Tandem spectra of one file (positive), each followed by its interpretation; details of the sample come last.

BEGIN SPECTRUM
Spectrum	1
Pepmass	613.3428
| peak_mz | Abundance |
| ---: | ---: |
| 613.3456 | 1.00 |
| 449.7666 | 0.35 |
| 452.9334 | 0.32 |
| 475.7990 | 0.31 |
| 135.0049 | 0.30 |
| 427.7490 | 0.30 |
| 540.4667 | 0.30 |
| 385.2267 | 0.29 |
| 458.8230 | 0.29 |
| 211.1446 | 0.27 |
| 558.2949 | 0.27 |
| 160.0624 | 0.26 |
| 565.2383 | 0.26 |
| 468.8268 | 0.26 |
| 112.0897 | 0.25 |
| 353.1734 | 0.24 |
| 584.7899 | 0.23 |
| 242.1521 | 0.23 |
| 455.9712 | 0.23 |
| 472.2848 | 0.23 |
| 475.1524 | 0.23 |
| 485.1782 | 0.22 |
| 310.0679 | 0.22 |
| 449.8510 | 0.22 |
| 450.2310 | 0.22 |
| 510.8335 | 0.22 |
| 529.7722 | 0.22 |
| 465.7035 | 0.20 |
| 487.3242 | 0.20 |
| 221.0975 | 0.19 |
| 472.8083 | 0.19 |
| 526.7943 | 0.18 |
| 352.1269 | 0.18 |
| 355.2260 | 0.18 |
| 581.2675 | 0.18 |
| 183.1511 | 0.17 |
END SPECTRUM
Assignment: Best ion formula, uncertain: C26H54NaO14+. Another ion of the same compound would help confirm this. Much of the strong signal is not assigned to this ion. Elutes at 204 s.

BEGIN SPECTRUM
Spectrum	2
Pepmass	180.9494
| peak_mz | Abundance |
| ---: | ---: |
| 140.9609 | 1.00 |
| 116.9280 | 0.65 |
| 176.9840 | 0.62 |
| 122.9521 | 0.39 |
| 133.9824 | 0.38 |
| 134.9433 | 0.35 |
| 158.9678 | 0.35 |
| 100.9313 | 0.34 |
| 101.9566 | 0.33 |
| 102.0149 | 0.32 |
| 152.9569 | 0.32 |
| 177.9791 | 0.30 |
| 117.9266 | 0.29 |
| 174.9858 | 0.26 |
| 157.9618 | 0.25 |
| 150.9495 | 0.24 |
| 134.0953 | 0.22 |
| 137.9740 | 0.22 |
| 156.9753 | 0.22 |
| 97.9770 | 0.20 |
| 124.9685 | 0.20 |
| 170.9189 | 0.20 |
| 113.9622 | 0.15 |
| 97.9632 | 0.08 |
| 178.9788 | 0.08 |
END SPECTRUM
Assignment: Reads as inorganic or metal-containing ion. Elutes at 205 s.

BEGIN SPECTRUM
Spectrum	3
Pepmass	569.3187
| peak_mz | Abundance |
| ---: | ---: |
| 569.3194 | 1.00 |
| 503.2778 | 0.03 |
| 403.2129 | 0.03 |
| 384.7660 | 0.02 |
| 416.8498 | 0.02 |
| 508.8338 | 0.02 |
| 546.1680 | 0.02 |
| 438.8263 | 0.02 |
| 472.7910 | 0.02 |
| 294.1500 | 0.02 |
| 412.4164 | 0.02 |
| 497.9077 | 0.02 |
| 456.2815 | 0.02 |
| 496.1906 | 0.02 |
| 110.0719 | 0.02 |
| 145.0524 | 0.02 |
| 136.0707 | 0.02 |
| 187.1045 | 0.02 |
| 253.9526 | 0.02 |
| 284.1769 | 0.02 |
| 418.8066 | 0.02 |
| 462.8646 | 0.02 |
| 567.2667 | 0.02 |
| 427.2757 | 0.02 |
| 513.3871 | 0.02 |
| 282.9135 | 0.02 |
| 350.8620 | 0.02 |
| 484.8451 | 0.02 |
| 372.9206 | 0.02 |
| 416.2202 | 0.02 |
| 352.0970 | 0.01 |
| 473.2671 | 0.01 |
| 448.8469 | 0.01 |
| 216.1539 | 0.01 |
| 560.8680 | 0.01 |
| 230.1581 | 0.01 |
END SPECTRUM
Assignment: Best ion formula, uncertain: C24H50NaO13+. Another ion of the same compound would help confirm this. Elutes at 198 s.

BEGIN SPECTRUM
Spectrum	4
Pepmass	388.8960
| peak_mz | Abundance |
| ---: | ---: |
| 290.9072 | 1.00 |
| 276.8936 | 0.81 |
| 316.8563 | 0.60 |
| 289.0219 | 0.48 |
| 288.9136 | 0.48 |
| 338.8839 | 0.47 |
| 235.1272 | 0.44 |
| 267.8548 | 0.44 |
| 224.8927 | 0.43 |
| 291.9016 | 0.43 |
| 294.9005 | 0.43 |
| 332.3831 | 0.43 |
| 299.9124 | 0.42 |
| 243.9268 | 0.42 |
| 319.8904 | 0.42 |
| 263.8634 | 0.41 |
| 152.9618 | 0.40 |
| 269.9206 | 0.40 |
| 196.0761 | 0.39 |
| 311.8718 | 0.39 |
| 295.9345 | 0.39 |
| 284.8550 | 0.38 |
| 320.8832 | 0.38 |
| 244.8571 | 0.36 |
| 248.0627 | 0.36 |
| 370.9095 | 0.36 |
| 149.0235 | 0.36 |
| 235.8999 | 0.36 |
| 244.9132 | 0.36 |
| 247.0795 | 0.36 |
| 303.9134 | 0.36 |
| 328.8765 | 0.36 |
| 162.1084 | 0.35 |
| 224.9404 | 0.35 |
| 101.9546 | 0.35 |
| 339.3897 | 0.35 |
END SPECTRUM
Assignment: Reads as inorganic or metal-containing ion. Elutes at 196 s.

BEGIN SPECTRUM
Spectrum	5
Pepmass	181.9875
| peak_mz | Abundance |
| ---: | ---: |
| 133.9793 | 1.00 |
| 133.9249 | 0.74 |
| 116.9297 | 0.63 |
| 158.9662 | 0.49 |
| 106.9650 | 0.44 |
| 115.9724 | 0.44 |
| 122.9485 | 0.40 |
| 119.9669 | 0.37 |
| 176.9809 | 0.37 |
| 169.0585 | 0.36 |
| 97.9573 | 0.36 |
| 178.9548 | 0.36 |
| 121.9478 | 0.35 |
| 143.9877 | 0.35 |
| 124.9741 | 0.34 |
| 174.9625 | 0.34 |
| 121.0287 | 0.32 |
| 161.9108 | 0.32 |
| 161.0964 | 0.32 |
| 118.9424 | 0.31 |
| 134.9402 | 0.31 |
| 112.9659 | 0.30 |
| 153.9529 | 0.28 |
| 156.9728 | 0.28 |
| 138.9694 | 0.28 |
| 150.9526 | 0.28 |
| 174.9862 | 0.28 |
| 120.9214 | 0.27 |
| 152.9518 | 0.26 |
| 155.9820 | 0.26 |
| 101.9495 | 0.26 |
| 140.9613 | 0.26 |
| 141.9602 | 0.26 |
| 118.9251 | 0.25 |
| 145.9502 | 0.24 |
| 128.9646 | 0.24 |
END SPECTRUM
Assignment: Reads as inorganic or metal-containing ion. Elutes at 200 s.

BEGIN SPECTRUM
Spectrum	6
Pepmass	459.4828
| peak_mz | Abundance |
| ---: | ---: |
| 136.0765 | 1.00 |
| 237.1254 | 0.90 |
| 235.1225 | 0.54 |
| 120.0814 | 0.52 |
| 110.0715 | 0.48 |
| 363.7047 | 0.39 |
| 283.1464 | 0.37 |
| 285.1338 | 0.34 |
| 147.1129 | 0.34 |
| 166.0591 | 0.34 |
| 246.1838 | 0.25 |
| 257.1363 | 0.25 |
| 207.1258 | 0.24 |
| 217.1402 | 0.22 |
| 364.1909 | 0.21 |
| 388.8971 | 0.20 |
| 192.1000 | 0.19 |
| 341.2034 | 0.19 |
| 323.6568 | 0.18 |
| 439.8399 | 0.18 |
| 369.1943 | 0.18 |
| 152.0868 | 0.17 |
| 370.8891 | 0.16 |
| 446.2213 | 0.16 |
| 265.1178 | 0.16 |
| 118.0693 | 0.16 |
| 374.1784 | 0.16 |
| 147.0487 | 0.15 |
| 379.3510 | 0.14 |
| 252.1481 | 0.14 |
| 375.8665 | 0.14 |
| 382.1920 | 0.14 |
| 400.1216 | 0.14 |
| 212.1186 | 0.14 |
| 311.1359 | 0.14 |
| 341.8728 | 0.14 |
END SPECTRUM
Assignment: Unknown. Elutes at 208 s.

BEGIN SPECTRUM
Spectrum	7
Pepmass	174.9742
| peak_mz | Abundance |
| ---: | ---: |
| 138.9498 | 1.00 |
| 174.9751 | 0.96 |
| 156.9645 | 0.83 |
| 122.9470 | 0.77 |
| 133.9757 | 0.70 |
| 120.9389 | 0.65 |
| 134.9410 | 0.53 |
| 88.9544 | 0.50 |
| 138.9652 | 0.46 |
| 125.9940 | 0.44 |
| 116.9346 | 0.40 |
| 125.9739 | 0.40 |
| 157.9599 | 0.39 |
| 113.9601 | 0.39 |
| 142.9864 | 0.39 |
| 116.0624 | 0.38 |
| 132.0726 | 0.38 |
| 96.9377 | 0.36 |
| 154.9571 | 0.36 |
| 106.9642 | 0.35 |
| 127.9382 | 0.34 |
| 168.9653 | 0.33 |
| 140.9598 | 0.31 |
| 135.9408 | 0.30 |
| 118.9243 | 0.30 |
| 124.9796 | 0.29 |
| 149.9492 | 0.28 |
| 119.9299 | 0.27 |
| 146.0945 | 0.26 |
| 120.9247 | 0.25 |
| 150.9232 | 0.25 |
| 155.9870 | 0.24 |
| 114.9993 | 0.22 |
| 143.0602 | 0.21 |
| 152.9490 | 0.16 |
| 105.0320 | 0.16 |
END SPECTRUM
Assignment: Reads as inorganic or metal-containing ion. Elutes at 212 s.

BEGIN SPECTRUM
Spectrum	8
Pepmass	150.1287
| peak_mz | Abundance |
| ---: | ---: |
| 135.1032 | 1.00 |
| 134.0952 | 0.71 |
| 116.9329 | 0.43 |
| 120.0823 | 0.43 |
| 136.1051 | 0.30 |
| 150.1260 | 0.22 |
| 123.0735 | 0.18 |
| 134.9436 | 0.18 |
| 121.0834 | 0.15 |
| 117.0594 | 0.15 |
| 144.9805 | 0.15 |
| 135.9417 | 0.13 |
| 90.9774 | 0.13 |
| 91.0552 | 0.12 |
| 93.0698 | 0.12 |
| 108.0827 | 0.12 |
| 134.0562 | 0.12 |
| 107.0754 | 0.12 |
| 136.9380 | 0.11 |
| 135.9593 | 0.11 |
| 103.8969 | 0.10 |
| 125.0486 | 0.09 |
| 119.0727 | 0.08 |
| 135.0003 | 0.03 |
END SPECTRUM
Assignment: The ion is C10H16N+. This scan alone may not settle the call. Elutes at 202 s.

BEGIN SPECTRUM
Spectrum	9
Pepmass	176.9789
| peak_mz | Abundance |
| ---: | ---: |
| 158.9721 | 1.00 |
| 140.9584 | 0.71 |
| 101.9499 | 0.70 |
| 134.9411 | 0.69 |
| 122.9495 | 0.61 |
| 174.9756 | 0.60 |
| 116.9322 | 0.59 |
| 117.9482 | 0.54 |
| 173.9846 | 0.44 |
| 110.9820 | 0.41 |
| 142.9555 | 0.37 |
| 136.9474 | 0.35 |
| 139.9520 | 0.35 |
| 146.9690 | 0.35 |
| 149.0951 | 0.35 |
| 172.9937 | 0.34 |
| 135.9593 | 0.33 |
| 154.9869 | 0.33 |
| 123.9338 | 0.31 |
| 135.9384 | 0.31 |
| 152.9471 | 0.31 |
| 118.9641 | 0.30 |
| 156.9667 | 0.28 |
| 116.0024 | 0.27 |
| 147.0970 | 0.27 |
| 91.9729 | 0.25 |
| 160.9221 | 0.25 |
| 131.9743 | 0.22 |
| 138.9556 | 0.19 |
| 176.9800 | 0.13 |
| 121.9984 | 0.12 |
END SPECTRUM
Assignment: Reads as inorganic or metal-containing ion. Elutes at 202 s.

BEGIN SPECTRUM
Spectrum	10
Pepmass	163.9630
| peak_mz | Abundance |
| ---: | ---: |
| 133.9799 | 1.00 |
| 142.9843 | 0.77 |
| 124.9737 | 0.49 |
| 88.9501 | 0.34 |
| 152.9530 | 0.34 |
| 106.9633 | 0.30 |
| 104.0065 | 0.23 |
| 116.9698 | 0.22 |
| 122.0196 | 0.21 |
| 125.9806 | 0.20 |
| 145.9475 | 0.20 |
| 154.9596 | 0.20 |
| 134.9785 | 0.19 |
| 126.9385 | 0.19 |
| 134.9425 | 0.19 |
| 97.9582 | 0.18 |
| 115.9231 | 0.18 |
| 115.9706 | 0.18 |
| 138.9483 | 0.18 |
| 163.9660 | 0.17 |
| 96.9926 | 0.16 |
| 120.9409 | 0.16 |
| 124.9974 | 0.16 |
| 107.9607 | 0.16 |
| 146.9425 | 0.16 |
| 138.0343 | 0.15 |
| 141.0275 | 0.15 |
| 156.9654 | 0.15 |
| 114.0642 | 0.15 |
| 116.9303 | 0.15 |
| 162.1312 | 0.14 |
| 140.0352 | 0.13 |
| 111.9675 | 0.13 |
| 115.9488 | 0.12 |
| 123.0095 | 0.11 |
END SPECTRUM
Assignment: Reads as inorganic or metal-containing ion. Elutes at 197 s.

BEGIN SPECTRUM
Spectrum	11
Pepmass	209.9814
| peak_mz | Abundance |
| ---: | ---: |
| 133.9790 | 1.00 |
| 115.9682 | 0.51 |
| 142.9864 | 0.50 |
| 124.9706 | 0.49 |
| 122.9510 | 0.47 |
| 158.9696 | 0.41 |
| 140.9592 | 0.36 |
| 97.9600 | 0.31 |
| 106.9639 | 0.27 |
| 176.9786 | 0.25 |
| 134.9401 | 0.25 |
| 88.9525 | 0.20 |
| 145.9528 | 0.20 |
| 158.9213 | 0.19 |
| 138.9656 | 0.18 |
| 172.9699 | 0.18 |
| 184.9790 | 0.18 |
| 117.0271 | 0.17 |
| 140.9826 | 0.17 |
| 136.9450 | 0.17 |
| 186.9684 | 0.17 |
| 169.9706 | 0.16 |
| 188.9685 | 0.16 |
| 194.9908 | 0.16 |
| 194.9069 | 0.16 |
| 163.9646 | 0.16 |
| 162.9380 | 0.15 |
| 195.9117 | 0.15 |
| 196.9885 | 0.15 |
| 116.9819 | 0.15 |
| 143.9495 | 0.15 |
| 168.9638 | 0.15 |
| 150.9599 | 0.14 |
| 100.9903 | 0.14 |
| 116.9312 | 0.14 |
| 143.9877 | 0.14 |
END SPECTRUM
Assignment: Reads as inorganic or metal-containing ion. Elutes at 203 s.

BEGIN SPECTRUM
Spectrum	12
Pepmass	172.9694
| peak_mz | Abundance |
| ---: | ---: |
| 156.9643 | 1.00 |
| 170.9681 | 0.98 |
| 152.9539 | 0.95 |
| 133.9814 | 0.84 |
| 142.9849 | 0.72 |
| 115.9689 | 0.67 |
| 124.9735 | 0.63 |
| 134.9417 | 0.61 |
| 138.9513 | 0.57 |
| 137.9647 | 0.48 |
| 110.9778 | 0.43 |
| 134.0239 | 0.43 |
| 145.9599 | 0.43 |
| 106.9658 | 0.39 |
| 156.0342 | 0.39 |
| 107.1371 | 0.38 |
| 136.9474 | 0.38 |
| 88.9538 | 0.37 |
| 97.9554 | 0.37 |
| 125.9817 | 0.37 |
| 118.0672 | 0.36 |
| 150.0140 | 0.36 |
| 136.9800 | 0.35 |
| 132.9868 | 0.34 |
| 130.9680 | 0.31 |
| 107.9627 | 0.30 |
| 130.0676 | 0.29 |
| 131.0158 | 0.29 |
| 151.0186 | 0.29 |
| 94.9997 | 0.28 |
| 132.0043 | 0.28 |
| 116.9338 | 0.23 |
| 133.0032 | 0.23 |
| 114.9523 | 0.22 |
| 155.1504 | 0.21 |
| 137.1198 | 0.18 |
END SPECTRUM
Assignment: Reads as inorganic or metal-containing ion. Elutes at 206 s.

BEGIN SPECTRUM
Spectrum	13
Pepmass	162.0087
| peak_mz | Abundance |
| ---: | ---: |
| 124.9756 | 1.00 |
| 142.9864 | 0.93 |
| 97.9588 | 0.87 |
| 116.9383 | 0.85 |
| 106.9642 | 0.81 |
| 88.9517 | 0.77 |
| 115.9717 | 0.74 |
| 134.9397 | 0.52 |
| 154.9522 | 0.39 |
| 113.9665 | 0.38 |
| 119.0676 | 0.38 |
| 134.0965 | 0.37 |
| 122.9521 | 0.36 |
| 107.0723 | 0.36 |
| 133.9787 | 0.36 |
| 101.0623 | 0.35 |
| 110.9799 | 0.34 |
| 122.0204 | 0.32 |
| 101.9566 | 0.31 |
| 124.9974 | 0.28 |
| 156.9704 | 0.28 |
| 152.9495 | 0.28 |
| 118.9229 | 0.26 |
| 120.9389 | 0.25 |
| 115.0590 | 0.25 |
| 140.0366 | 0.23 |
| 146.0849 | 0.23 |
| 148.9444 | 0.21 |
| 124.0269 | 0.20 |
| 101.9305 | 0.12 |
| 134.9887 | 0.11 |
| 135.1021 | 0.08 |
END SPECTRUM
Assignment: Reads as inorganic or metal-containing ion. Elutes at 216 s.

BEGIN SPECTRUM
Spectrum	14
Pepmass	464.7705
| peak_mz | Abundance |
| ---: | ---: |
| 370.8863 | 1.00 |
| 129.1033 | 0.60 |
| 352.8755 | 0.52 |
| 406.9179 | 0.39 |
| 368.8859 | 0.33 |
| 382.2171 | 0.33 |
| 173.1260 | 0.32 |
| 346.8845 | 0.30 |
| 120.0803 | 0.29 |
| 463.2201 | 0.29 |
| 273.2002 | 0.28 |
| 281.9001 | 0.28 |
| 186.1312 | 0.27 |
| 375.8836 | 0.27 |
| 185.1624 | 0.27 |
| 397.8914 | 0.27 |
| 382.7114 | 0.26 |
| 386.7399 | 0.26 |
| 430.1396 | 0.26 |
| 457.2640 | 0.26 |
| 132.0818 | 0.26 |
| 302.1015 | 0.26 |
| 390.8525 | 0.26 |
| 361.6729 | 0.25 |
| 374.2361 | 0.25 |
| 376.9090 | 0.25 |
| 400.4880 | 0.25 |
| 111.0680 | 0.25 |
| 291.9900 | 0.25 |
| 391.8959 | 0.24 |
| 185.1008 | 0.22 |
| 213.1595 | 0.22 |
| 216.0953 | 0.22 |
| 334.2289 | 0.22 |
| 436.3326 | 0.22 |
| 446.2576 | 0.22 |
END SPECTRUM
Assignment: Unknown. Elutes at 198 s.

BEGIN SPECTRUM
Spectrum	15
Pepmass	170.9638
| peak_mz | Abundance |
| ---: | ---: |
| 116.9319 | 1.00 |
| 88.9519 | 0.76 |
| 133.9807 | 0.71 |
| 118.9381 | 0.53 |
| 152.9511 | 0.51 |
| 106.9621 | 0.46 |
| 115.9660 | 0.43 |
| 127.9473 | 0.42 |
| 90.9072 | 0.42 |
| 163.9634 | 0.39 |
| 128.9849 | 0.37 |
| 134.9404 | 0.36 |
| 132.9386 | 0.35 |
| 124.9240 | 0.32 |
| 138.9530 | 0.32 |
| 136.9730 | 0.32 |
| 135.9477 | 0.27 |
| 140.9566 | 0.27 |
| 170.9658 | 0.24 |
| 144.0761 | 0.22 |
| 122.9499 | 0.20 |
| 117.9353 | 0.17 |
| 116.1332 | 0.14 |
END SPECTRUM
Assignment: Reads as inorganic or metal-containing ion. Elutes at 216 s.

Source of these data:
Sample origin: Homo sapiens
Instrument: maXis
Preparation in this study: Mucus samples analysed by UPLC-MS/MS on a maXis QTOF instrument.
Material: sinus mucus
Project: CF sinusitis samples
